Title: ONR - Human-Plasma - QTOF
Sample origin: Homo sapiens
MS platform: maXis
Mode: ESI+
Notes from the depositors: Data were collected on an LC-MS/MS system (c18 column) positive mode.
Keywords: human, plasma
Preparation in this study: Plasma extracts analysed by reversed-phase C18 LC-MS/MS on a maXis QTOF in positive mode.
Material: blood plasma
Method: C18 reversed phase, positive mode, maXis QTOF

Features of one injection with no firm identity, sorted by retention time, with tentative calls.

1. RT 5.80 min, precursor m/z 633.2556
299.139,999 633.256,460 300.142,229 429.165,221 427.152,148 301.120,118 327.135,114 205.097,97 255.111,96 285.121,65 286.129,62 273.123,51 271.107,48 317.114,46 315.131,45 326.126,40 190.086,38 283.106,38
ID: Ion formula probably C33H37N4O9+.
Fragment ions: m/z 205.097 C11H13N2O2+; m/z 273.123 C15H17N2O3+; m/z 286.129 C13H20NO6+; m/z 299.139 C17H19N2O3+; m/z 315.131 C12H19N4O6+; m/z 317.114 C16H17N2O5+; m/z 327.135 C18H19N2O4+; m/z 427.152 C22H23N2O7+; m/z 429.165 C22H25N2O7+; m/z 633.256 C33H37N4O9+ (precursor)

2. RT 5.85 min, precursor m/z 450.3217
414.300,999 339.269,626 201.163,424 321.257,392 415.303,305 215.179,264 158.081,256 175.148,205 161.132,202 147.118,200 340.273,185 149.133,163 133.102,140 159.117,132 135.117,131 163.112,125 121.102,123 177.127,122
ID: Likely Glycoursodeoxycholic acid, CC(CCC(=O)NCC(=O)O)C1CCC2C3C(O)CC4CC(O)CCC4(C)C3CCC12C (C26H43NO5, [M+H]+).
Fragment ions: m/z 121.102 C9H13+; m/z 133.102 C10H13+; m/z 135.117 C10H15+; m/z 147.118 C11H15+; m/z 149.133 C11H17+; m/z 158.081 C7H12NO3+; m/z 159.117 C12H15+; m/z 161.132 C12H17+; m/z 163.112 C11H15O+; m/z 175.148 C13H19+; m/z 177.127 C12H17O+; m/z 201.163 C15H21+; m/z 215.179 C16H23+; m/z 321.257 C24H33+ loss of C2H11NO5; m/z 339.269 C24H35O+ loss of C2H9NO4; m/z 414.300 C26H40NO3+ loss of 2 H2O
Candidates for C26H43NO5 [M+H]+, with the chance of each: 0.84 Glycoursodeoxycholic acid, CC(CCC(=O)NCC(=O)O)C1CCC2C3C(O)CC4CC(O)CCC4(C)C3CCC12C; 0.03 glycodeoxycholic acid, CC(CCC(=O)NCC(=O)O)C1CCC2C3CCC4CC(O)CCC4(C)C3CC(O)C12C; 0.13 something else

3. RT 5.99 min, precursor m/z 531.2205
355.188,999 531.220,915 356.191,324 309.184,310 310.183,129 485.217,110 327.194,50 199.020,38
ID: C26H36NaO10+; most likely C26H36O10 as [M+Na]+. No structure assigned.
Fragment ions: m/z 309.184 C21H25O2+; m/z 327.194 C19H28NaO3+; m/z 355.188 C20H28NaO4+ loss of C6H8O6; m/z 485.217 C25H34NaO8+ loss of CH2O2; m/z 531.220 C26H36NaO10+ (precursor)

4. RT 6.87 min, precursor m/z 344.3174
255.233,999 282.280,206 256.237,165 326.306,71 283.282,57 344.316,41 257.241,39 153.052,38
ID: C20H42NO3+; most likely C20H42NO3 as [M]+. No structure assigned.
Fragment ions: m/z 255.233 C16H31O2+ loss of C4H11NO; m/z 282.280 C18H36NO+ loss of C2H6O2; m/z 326.306 C20H40NO2+ loss of H2O; m/z 344.316 C20H42NO3+ (precursor)
Candidates for C20H42NO3 [M]+, with the chance of each: 0.13 CCCCCCCCCCCCCC(=O)OCC[N+](C)(C)CCO (in silico); 0.87 something else

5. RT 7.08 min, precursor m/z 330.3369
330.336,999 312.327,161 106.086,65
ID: The ion is C20H44NO2+.
Fragment ions: m/z 312.327 C20H42NO+ loss of H2O; m/z 330.336 C20H44NO2+ (precursor)

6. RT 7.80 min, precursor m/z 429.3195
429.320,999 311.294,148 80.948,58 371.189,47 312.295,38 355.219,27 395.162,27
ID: Ion formula probably C24H45O6+. A better scan would help confirm this.

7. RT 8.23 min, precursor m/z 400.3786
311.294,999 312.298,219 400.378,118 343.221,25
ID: [M]+ of C24H50NO3; a weak lead is 2-hydroxyethyl-dimethyl-(2-octadecanoyloxyethyl)azanium, CCCCCCCCCCCCCCCCCC(=O)OCC[N+](C)(C)CCO or something close to it.
Fragment ions: m/z 311.294 C20H39O2+ loss of C4H11NO; m/z 400.378 C24H50NO3+ (precursor)
Candidates for C24H50NO3 [M]+, with the chance of each: 0.59 2-hydroxyethyl-dimethyl-(2-octadecanoyloxyethyl)azanium, CCCCCCCCCCCCCCCCCC(=O)OCC[N+](C)(C)CCO; 0.41 something else

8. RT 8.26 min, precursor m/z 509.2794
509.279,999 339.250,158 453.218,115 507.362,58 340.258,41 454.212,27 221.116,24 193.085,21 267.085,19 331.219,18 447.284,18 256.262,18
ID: Ion formula probably C29H43NaO4P+. Another ion of the same compound would help confirm this.

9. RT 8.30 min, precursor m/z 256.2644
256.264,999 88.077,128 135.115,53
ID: Ion formula probably C16H34NO+. A better scan would help confirm this.

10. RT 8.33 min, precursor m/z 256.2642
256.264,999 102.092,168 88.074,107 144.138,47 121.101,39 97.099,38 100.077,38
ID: [M+H]+ of C16H33NO; probably Palmitamide, CCCCCCCCCCCCCCCC(N)=O or a near isomer. Class: Fatty Acyls.
Fragment ions: m/z 100.077 C5H10NO+ loss of C11H24; m/z 102.092 C5H12NO+ loss of C11H22; m/z 121.101 C9H13+ loss of C7H21NO; m/z 144.138 C8H18NO+ loss of C8H16; m/z 256.264 C16H34NO+ (precursor)
Candidates for C16H33NO [M+H]+, with the chance of each: 0.73 Palmitamide, CCCCCCCCCCCCCCCC(N)=O; 0.27 something else

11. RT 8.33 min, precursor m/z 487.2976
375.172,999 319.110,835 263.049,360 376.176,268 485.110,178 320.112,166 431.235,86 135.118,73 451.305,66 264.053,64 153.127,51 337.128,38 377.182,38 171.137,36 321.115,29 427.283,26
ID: [M+H]+ of C29H43O4P; best candidate, uncertain: CC(C)(C)c1cc2c(c(C(C)(C)C)c1)OP(=O)(O)Oc1c(cc(C(C)(C)C)cc1C(C)(C)C)C2. Class: Organic phosphoric acids and derivatives.
Fragment ions: m/z 135.118 C10H15+; m/z 153.127 C10H17O+; m/z 319.110 C17H20O4P+ loss of C12H24; m/z 375.172 C21H28O4P+ loss of C8H16; m/z 431.235 C25H36O4P+ loss of C4H8
Candidates for C29H43O4P [M+H]+, with the chance of each: 0.58 CC(C)(C)c1cc2c(c(C(C)(C)C)c1)OP(=O)(O)Oc1c(cc(C(C)(C)C)cc1C(C)(C)C)C2; 0.42 something else

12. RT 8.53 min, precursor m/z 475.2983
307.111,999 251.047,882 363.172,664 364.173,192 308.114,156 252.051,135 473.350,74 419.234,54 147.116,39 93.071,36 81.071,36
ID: C28H44O4P+; most likely C28H43O4P as [M+H]+. No structure assigned. Class: Organic phosphoric acids and derivatives.
Fragment ions: m/z 251.047 C12H12O4P+; m/z 363.172 C20H28O4P+ loss of C8H16; m/z 419.234 C24H36O4P+ loss of C4H8
Candidates for C28H43O4P [M+H]+, with the chance of each: 0.30 bis(2,4-ditert-butylphenyl) hydrogen phosphate, CC(C)(C)c1ccc(OP(=O)(O)Oc2ccc(C(C)(C)C)cc2C(C)(C)C)c(C(C)(C)C)c1; 0.07 bis(2,6-ditert-butylphenyl) hydrogen phosphate, CC(C)(C)c1cccc(C(C)(C)C)c1OP(=O)(O)Oc1c(C(C)(C)C)cccc1C(C)(C)C; 0.04 CC(C)(C)CC(C)(C)c1ccc(OP(=O)(O)Oc2ccc(C(C)(C)CC(C)(C)C)cc2)cc1; 0.03 bis(3,5-ditert-butylphenyl) hydrogen phosphate, CC(C)(C)c1cc(OP(=O)(O)Oc2cc(C(C)(C)C)cc(C(C)(C)C)c2)cc(C(C)(C)C)c1; 0.56 something else

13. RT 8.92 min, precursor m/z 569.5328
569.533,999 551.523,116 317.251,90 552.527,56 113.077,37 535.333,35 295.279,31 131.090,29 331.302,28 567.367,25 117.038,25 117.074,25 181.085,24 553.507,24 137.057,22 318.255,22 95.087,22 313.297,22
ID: Losses from the precursor: H2O to 551.523.

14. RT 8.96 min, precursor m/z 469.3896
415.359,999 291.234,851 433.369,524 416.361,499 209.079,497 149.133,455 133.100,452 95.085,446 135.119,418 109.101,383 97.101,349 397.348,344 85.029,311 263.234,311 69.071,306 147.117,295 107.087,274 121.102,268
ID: Ion formula probably C28H53O5+. A better scan would help confirm this.

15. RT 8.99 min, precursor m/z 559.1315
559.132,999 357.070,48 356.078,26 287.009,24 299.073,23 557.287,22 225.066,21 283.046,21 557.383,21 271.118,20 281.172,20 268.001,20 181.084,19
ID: Reads as siloxane background ion. A better scan would help confirm this.

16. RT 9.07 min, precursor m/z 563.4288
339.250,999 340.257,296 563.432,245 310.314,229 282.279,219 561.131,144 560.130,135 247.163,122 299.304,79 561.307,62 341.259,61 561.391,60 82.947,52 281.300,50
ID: Ion formula probably C32H60NaO6+. A better scan would help confirm this.

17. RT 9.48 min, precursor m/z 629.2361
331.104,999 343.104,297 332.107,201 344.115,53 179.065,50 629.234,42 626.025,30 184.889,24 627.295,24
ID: Unassigned.

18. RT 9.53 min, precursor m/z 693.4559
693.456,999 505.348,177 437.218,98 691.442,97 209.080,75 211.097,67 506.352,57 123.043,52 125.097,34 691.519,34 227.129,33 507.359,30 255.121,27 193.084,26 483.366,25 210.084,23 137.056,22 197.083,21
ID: The ion is C37H66NaO10+. A better scan would help confirm this.

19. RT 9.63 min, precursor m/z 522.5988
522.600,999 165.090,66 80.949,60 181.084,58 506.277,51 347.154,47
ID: Ion formula probably C36H76N+.

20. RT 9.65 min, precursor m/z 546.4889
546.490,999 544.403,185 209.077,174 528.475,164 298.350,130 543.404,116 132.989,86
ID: Ion formula probably C35H64NO3+. A better scan would help confirm this.

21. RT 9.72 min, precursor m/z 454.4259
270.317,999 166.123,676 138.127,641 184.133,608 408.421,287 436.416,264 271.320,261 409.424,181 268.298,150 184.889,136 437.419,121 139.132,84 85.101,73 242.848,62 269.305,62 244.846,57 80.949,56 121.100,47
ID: The ion is C28H56NO3+.
Fragment ions: m/z 85.101 C6H13+; m/z 138.127 C9H16N+; m/z 166.123 C10H16NO+; m/z 184.133 C10H18NO2+; m/z 408.421 C27H54NO+ loss of CH2O2; m/z 436.416 C28H54NO2+ loss of H2O

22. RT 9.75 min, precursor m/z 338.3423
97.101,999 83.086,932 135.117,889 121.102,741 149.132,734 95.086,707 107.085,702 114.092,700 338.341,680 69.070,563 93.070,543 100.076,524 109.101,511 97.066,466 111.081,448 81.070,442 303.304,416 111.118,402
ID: C22H44NO+; most likely C22H43NO as [M+H]+. No structure assigned.
Fragment ions: m/z 69.070 C5H9+; m/z 81.070 C6H9+; m/z 83.086 C6H11+; m/z 93.070 C7H9+; m/z 95.086 C7H11+; m/z 97.066 C6H9O+; m/z 97.101 C7H13+; m/z 100.076 C5H10NO+; m/z 107.085 C8H11+; m/z 109.101 C8H13+; m/z 111.081 C7H11O+; m/z 111.118 C8H15+; m/z 114.092 C6H12NO+; m/z 121.102 C9H13+; m/z 135.117 C10H15+; m/z 149.132 C11H17+ loss of C11H27NO; m/z 303.304 C22H39+ loss of H2O + NH3; m/z 338.341 C22H44NO+ (precursor)

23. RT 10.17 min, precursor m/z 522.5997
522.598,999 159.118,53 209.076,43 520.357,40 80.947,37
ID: Ion formula probably C36H76N+. A better scan would help confirm this.

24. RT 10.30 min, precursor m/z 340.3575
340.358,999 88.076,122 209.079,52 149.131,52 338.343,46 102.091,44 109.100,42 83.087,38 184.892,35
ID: Ion formula probably C22H46NO+.

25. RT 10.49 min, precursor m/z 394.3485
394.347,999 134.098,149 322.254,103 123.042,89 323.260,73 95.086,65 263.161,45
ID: The ion is C28H44N+. A better scan would help confirm this.
